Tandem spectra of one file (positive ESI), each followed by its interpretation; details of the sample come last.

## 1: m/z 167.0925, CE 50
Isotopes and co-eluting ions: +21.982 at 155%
167.0930;96 [C7H11N4O+ (precursor)]
122.0707;58 [C6H8N3+]
108.1442;64
81.0448;100 [C4H5N2+]
63.9757;60
Annotation: C7H11N4O+; most likely C7H10N4O as [M+H]+. No structure assigned. RT 3.1 min.
Possible structures for C7H10N4O [M+H]+ (probability): 0.43 4-amino-5-formamidomethyl-2-methylpyrimidine, Cc1ncc(CNC=O)c(N)n1; 0.05 3-methyl-7,8-dihydro-4H-imidazo[4,5-d][1,3]diazepin-8-ol, Cn1cnc2c1NC=NCC2O; 0.52 not listed

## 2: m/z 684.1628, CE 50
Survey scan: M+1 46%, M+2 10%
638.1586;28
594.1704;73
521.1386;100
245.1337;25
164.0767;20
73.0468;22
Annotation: Losses from the precursor: CH2O2 to 638.1586. No confident formula. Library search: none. RT 3.1 min.

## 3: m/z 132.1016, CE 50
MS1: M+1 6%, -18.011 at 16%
91.9963;5
86.0963;100 [C5H12N+]
73.0726;5
69.0702;6 [C5H9+]
65.9511;5
45.9028;5
44.9587;6
44.0494;13 [C2H6N+]
Annotation: [M+H]+ of C6H13NO2; probably Leucine, CC(C)CC(N)C(=O)O or a near isomer. Likely class: Carboxylic acids and derivatives. RT 3.1 min.
Possible structures for C6H13NO2 [M+H]+ (probability): 0.80 Leucine, CC(C)CC(N)C(=O)O; 0.20 not listed

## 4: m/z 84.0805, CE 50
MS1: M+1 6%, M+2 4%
84.0806;25 [C5H10N+ (precursor)]
44.9853;15
42.0337;100 [C2H4N+]
Annotation: C5H10N+; most likely C5H9N as [M+H]+. No structure assigned. A better scan would help confirm this. RT 3.1 min.
Possible structures for C5H9N [M+H]+ (probability): 0.29 Pentanenitrile, CCCCC#N; 0.71 not listed

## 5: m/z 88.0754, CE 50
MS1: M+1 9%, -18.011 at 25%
88.0756;100 [C4H10NO+ (precursor)]
70.0652;54 [C4H8N+]
43.0178;18 [C2H3O+]
Annotation: C4H10NO+; most likely C4H9NO as [M+H]+. No structure assigned. RT 3.1 min.
Possible structures for C4H9NO [M+H]+ (probability): 0.24 Dimethylacetamide, CC(=O)N(C)C; 0.07 3-aminobutan-2-one, CC(=O)C(C)N; 0.04 pyrrolidin-3-ol, OC1CCNC1; 0.03 2-(1-Aziridinyl)ethanol, OCCN1CC1; 0.62 not listed

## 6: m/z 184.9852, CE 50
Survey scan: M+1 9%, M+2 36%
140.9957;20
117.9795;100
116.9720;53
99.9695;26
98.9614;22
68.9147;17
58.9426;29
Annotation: Reads as inorganic or metal-containing ion. RT 3.1 min.

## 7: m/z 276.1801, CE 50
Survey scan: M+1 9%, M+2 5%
123.9041;17
85.0282;100 [C4H5O2+]
60.0807;24 [C3H10N+]
50.0459;17
Annotation: Tentative composition C13H26NO5+. RT 3.1 min.

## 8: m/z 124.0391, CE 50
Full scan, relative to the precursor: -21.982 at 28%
124.0392;100 [C6H6NO2+ (precursor)]
80.0496;11 [C5H6N+]
67.9353;10
Annotation: C6H6NO2+; most likely C6H5NO2 as [M+H]+. No structure assigned. A better scan would help confirm this. RT 3.1 min.
Possible structures for C6H5NO2 [M+H]+ (probability): 0.44 nicotinic acid, O=C(O)c1cccnc1; 0.15 Isonicotinic acid, O=C(O)c1ccncc1; 0.03 3H-dioxolo[3,4-b]pyridine, c1cnc2c(c1)COO2; 0.38 not listed

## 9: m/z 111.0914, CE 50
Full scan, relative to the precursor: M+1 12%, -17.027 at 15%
111.0916;100 [C6H11N2+ (precursor)]
97.9578;3
70.0653;16 [C4H8N+]
Annotation: Ion formula C6H11N2+; adduct and structure open. A better scan would help confirm this. RT 3.1 min.

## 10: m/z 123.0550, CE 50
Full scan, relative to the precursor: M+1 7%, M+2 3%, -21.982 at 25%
123.0553;100 [C6H7N2O+ (precursor)]
80.0495;17 [C5H6N+]
76.0942;4
59.0908;4
Annotation: C6H7N2O+; most likely C6H6N2O as [M+H]+. No structure assigned. RT 3.1 min.
Possible structures for C6H6N2O [M+H]+ (probability): 0.41 Nicotinamide, NC(=O)c1cccnc1; 0.09 4H-pyrrolo[1,2-e][1,2,5]oxadiazine, C1=NOc2cccn2C1; 0.09 Isonicotinamide, NC(=O)c1ccncc1; 0.41 not listed

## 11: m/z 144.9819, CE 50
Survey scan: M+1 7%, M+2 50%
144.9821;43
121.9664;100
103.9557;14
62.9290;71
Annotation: Reads as inorganic or metal-containing ion. A better scan would help confirm this. RT 3.2 min.

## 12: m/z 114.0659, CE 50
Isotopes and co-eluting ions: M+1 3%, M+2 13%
114.0660;100 [C4H8N3O+ (precursor)]
86.0710;8 [C3H8N3+]
79.0661;2
70.9041;2
68.0496;2
47.9614;2
44.0494;67 [C2H6N+]
Annotation: [M+H]+ of C4H7N3O, probably Creatinine, CN1CC(=O)NC1=N. RT 3.2 min.
Possible structures for C4H7N3O [M+H]+ (probability): 0.85 Creatinine, CN1CC(=O)NC1=N; 0.15 not listed

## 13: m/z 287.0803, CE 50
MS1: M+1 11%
233.9508;22
218.1971;25
181.0895;30
180.0804;83
177.0678;100 [C7H14O3P+]
111.0201;34 [C2H8O3P+]
97.0050;65 [CH6O3P+]
Annotation: Tentatively CCC1(COP(C)(=O)OC)COP(C)(=O)OC1 (C9H20O6P2, [M+H]+). A better scan would help confirm this. RT 3.2 min.
Possible structures for C9H20O6P2 [M+H]+ (probability): 0.51 CCC1(COP(C)(=O)OC)COP(C)(=O)OC1; 0.49 not listed

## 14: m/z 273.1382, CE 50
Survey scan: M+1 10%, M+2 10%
273.1375;28 [C19H17N2+ (precursor)]
180.0809;100 [C13H10N+]
167.0735;51 [C12H9N+•]
155.0788;28
Annotation: Ion formula C19H17N2+; adduct and structure open. A better scan would help confirm this. RT 3.2 min.
Possible structures for C19H16N2 [M+H]+ (probability): 0.21 N,N'-diphenylbenzenecarboximidamide, c1ccc(N=C(Nc2ccccc2)c2ccccc2)cc1; 0.05 N-(benzhydrylideneamino)aniline, c1ccc(NN=C(c2ccccc2)c2ccccc2)cc1; 0.74 not listed

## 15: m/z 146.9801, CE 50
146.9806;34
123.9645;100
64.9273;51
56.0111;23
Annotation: Reads as inorganic or metal-containing ion. A better scan would help confirm this. RT 3.2 min.

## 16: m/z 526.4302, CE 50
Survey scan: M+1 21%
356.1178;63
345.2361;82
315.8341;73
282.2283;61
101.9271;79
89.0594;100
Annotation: Tentative composition C27H60NO8+. A better scan would help confirm this. Some main peaks are unassigned, so the spectrum may be mixed. RT 3.2 min.

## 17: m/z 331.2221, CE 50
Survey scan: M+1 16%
312.3318;27
228.1598;100 [C12H22NO3+]
217.0755;25
99.8567;28
97.1008;30 [C7H13+]
56.8928;25
Annotation: Ion formula C16H31N2O5+; adduct and structure open. A better scan would help confirm this. RT 3.2 min.

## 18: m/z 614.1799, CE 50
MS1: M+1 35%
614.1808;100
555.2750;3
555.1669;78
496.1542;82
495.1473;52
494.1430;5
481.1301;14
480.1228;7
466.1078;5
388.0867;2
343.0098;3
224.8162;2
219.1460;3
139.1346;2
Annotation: No confident formula. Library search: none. RT 3.2 min.

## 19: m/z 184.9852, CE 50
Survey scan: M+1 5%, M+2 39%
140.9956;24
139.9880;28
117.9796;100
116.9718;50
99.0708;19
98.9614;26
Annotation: Reads as inorganic or metal-containing ion. RT 3.2 min.

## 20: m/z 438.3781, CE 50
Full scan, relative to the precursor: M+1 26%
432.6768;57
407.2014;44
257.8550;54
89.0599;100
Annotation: Tentative composition C23H52NO6+. A better scan would help confirm this. Some main peaks are unassigned, so the spectrum may be mixed. RT 3.2 min.

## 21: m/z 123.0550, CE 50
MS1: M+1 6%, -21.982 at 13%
123.0552;100 [C6H7N2O+ (precursor)]
96.0443;5 [C5H6NO+]
80.0494;22 [C5H6N+]
80.0444;4
76.0942;6
Annotation: [M+H]+ of C6H6N2O; a weak lead is Isonicotinamide, NC(=O)c1ccncc1 or something close to it. RT 3.2 min.
Possible structures for C6H6N2O [M+H]+ (probability): 0.30 Nicotinamide, NC(=O)c1cccnc1; 0.30 Isonicotinamide, NC(=O)c1ccncc1; 0.40 not listed

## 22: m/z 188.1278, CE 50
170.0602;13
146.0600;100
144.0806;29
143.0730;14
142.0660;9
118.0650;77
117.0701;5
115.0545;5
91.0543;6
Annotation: Tentative composition C9H18NO3+. A better scan would help confirm this. Some main peaks are unassigned, so the spectrum may be mixed. The spectrum may be mixed. RT 3.2 min.

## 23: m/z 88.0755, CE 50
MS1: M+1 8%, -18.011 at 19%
88.0757;100 [C4H10NO+ (precursor)]
82.0818;12
70.0653;45 [C4H8N+]
43.0177;16 [C2H3O+]
Annotation: C4H10NO+; most likely C4H9NO as [M+H]+. No structure assigned. RT 3.2 min.
Possible structures for C4H9NO [M+H]+ (probability): 0.09 3-aminobut-3-en-2-ol, C=C(N)C(C)O; 0.07 2-(1-Aziridinyl)ethanol, OCCN1CC1; 0.04 (1-methylaziridin-2-yl)methanol, CN1CC1CO; 0.80 not listed

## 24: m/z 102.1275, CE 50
102.1275;100 [C6H16N+ (precursor)]
74.0965;17 [C4H12N+]
64.0412;7
46.0650;8 [C2H8N+]
Annotation: C6H16N+; most likely C6H15N as [M+H]+. No structure assigned. RT 3.2 min.
Possible structures for C6H15N [M+H]+ (probability): 0.49 Triethylamine, CCN(CC)CC; 0.06 hexylamine, CCCCCCN; 0.45 not listed

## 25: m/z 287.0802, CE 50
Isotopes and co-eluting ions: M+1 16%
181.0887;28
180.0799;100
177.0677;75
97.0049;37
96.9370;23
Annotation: Tentative composition C9H21O6P2+. A better scan would help confirm this. Some main peaks are unassigned, so the spectrum may be mixed. RT 3.2 min.

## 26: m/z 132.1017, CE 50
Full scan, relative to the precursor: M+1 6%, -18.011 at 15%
86.0963;100 [C5H12N+]
72.9814;5
69.0700;9 [C5H9+]
44.0496;6 [C2H6N+]
Annotation: [M+H]+ of C6H13NO2; probably Leucine, CC(C)CC(N)C(=O)O or a near isomer. Likely class: Carboxylic acids and derivatives. RT 3.3 min.
Possible structures for C6H13NO2 [M+H]+ (probability): 0.82 Leucine, CC(C)CC(N)C(=O)O; 0.18 not listed

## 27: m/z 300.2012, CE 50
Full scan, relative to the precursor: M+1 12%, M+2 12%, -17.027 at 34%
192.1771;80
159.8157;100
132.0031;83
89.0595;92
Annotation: Ion formula C12H30NO7+; adduct and structure open. A better scan would help confirm this. Some main peaks are unassigned, so the spectrum may be mixed. RT 3.3 min.

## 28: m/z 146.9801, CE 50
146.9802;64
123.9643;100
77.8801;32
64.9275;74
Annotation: Reads as inorganic or metal-containing ion. A better scan would help confirm this. RT 3.3 min.

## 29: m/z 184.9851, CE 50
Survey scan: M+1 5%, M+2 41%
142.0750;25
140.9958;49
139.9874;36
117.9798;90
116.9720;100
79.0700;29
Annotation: Reads as inorganic or metal-containing ion. RT 3.3 min.

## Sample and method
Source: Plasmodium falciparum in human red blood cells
Instrument: Thermo Orbitrap Exploris 240
Health: infected
Strain: PfD7-GFP
Material: red blood cells
Treatment: vehicle (DMSO)
Time: 8 h
Sample: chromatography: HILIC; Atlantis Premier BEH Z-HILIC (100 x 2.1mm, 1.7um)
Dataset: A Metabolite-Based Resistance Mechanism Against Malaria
